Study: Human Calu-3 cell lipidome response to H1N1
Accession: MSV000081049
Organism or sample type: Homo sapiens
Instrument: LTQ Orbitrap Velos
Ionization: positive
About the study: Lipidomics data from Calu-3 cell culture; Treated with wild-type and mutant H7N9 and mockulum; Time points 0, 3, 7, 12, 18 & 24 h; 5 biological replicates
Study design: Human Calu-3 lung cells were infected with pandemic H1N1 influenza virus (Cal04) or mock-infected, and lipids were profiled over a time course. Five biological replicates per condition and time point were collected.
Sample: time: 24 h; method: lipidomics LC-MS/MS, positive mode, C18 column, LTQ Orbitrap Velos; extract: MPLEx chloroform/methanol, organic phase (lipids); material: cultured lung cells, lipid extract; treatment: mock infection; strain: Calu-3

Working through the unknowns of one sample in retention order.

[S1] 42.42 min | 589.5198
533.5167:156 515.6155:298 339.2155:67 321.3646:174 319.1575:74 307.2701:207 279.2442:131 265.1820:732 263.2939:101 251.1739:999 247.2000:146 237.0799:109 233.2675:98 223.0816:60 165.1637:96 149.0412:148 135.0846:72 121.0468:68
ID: Composition C38H69O4+; not identified further. This scan alone may not settle the call.

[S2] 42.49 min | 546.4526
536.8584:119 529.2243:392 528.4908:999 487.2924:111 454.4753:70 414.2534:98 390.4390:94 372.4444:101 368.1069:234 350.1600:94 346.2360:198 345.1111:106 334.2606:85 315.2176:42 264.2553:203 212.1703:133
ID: Tentative composition C34H60NO4+. This scan alone may not settle the call.

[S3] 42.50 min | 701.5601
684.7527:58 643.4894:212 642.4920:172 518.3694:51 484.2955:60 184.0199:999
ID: Tentative composition C39H78N2O6P+. This scan alone may not settle the call.

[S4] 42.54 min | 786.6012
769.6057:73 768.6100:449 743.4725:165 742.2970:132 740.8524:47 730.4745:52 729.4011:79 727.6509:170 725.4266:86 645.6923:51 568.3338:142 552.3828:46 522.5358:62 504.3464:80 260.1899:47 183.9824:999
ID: Tentative composition C44H85NO8P+. Some main peaks are unassigned, so the spectrum may be mixed.

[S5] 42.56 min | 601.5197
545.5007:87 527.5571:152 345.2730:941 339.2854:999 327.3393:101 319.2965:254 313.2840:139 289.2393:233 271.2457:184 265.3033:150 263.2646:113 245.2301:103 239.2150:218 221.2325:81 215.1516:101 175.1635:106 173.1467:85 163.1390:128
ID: Tentative composition C39H69O4+.

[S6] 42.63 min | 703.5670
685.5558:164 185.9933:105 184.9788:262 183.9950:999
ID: Tentative composition C39H78N2O6P+. What was isolated is the M+2 isotope of that ion.

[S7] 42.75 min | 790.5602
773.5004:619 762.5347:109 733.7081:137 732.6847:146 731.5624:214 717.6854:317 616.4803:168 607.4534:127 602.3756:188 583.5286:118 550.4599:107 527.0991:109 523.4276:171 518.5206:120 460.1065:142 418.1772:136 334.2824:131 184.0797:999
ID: Tentative composition C42H81NO10P+. This scan alone may not settle the call.

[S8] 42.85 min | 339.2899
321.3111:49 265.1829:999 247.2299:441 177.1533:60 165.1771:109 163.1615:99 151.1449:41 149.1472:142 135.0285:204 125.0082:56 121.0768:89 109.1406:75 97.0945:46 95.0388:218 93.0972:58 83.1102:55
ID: Composition C21H39O3+; not identified further. This scan alone may not settle the call. Some main peaks are unassigned, so the spectrum may be mixed.
